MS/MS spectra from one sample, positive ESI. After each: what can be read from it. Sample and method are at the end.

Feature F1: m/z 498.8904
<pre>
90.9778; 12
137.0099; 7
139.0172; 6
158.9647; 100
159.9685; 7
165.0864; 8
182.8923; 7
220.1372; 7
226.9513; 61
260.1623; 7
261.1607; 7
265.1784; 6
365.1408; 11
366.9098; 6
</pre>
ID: Reads as inorganic or metal-containing ion. Retention time: 39.8 min.

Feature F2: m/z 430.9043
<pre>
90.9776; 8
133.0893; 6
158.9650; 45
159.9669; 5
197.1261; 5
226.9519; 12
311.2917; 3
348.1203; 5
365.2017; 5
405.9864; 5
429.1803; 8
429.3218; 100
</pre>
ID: Reads as inorganic or metal-containing ion. This scan alone may not settle the call. Retention time: 39.4 min.

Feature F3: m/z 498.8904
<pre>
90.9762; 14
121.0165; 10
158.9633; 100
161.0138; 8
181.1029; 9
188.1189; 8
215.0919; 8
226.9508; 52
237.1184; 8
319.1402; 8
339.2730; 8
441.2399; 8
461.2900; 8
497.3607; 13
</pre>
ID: Reads as inorganic or metal-containing ion. Retention time: 39.2 min.

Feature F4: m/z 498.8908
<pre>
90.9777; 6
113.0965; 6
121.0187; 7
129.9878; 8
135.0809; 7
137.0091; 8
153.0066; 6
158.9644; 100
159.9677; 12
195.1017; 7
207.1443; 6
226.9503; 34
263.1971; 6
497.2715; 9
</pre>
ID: Reads as inorganic or metal-containing ion. Retention time: 39.6 min.

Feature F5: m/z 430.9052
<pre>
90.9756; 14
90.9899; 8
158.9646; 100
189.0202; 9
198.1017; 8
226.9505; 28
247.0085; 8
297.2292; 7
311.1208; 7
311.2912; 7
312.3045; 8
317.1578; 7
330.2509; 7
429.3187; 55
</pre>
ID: Reads as inorganic or metal-containing ion. This scan alone may not settle the call. Retention time: 39.7 min.

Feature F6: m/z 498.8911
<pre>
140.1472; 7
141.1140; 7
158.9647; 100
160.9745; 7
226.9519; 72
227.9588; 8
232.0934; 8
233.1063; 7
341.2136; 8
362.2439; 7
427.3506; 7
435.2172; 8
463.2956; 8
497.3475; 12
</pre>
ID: Reads as inorganic or metal-containing ion. Retention time: 38.9 min.

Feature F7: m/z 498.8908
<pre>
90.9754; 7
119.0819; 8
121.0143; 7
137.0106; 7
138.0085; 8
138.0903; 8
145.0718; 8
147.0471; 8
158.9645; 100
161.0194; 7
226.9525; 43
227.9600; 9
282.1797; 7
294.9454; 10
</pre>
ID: Reads as inorganic or metal-containing ion. Retention time: 39.3 min.

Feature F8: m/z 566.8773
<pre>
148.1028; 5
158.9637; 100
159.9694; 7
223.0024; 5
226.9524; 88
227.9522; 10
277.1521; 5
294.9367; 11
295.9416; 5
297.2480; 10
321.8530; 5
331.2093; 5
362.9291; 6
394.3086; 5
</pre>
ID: Reads as inorganic or metal-containing ion. Retention time: 39.7 min.

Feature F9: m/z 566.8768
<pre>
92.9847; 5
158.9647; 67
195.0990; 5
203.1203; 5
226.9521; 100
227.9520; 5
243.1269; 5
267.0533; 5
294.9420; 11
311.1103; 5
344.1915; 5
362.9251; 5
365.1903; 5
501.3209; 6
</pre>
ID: Reads as inorganic or metal-containing ion. Retention time: 39.7 min.

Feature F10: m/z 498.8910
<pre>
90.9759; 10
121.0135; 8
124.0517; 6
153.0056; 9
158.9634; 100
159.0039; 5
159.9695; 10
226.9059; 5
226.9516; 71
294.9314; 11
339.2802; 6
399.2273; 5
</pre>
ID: Reads as inorganic or metal-containing ion. Retention time: 39.6 min.

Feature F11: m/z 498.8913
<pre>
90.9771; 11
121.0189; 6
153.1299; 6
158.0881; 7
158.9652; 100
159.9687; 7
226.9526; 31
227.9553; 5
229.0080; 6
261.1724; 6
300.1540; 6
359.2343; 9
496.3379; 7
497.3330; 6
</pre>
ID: Reads as inorganic or metal-containing ion. Retention time: 39.5 min.

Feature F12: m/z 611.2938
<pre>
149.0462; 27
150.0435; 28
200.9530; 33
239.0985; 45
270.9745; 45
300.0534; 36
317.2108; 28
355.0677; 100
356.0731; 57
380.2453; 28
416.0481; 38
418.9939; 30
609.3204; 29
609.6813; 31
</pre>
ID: Reads as siloxane background ion. This scan alone may not settle the call. Retention time: 39.1 min.

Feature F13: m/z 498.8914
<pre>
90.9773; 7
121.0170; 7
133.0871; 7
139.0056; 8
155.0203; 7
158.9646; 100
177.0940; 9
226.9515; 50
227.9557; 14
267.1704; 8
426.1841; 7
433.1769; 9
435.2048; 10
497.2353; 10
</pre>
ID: Reads as inorganic or metal-containing ion. Retention time: 39.4 min.

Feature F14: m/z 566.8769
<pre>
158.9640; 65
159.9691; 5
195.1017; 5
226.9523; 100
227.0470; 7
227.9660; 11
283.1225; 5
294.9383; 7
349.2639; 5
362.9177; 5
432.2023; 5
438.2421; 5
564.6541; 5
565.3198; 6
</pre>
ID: Reads as inorganic or metal-containing ion. Retention time: 39.8 min.

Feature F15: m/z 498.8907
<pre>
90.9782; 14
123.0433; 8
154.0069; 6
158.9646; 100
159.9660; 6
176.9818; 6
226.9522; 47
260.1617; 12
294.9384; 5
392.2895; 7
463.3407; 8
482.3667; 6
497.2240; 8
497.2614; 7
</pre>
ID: Reads as inorganic or metal-containing ion. Retention time: 39.7 min.

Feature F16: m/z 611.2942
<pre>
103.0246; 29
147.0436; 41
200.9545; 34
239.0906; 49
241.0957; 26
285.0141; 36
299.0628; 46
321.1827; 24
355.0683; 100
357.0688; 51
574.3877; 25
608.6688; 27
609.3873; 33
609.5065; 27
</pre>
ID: Reads as siloxane background ion. This scan alone may not settle the call. Retention time: 39.0 min.

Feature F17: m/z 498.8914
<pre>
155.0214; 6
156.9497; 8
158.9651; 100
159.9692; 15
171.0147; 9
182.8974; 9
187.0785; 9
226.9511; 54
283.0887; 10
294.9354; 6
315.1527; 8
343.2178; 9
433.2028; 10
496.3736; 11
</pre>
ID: Reads as inorganic or metal-containing ion. Retention time: 39.1 min.

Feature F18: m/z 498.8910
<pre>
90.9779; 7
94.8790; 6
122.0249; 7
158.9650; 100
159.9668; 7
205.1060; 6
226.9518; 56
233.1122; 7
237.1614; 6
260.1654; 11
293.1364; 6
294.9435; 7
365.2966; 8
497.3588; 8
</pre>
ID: Reads as inorganic or metal-containing ion. Retention time: 39.6 min.

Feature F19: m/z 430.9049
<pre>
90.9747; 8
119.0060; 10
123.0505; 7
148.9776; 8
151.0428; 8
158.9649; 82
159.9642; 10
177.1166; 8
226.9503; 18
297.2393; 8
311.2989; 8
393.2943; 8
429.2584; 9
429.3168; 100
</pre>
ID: Reads as inorganic or metal-containing ion. This scan alone may not settle the call. Retention time: 39.6 min.

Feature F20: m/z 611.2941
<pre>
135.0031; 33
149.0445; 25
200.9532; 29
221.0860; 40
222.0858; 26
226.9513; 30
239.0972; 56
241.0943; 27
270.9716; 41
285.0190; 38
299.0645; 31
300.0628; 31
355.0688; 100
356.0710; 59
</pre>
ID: Reads as siloxane background ion. This scan alone may not settle the call. Retention time: 39.0 min.

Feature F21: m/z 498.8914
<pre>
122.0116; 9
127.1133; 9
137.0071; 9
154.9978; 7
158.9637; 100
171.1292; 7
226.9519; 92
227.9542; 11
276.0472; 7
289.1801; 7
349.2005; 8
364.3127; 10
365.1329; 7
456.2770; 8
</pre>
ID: Reads as inorganic or metal-containing ion. Retention time: 39.5 min.

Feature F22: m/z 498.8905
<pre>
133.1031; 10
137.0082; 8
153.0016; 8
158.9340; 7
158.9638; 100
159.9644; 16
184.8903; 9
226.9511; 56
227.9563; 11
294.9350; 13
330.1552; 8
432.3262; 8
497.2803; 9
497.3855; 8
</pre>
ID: Reads as inorganic or metal-containing ion. Retention time: 39.1 min.

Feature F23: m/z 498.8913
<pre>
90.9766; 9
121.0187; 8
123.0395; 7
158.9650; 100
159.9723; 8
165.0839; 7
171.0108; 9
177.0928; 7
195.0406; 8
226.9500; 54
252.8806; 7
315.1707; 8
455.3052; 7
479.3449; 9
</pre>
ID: Reads as inorganic or metal-containing ion. Retention time: 38.8 min.

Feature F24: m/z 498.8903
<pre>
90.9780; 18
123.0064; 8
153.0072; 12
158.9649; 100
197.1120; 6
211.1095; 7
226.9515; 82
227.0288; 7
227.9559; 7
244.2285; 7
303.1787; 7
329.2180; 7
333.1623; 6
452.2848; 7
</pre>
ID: Reads as inorganic or metal-containing ion. Retention time: 39.6 min.

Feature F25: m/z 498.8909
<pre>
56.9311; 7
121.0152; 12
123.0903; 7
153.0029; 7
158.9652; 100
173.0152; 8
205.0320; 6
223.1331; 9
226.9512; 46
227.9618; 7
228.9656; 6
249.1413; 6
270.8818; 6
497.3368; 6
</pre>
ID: Reads as inorganic or metal-containing ion. Retention time: 39.7 min.

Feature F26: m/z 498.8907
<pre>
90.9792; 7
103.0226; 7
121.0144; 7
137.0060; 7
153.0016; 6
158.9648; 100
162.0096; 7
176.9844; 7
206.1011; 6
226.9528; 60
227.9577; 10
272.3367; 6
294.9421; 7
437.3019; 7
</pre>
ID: Reads as inorganic or metal-containing ion. Retention time: 39.4 min.

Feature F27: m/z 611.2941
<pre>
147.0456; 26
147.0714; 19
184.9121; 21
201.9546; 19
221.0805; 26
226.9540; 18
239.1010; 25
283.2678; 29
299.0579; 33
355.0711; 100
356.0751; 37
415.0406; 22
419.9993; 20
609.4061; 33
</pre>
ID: Reads as siloxane background ion. This scan alone may not settle the call. Retention time: 39.0 min.

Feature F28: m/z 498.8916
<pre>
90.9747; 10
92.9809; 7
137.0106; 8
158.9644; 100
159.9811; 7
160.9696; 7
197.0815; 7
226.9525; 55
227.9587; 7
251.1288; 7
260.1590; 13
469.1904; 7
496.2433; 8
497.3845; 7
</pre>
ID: Reads as inorganic or metal-containing ion. Retention time: 39.8 min.

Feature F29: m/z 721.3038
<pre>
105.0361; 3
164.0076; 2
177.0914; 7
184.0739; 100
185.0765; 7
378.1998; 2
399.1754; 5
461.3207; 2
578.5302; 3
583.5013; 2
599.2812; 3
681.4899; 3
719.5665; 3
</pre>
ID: Tentative formulas, best first: C39H49N2O7S2+ (score 0.16, explains 74%). Retention time: 39.5 min.

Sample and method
Organism: Pseudomonas aeruginosa
Mass spectrometer: maXis
Preparation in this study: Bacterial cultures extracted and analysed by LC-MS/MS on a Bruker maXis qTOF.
This injection: genotype: wild type; strain: PAO1
Project: Paeruginosa PAO1 - PhzF2 metabolomics
Accession: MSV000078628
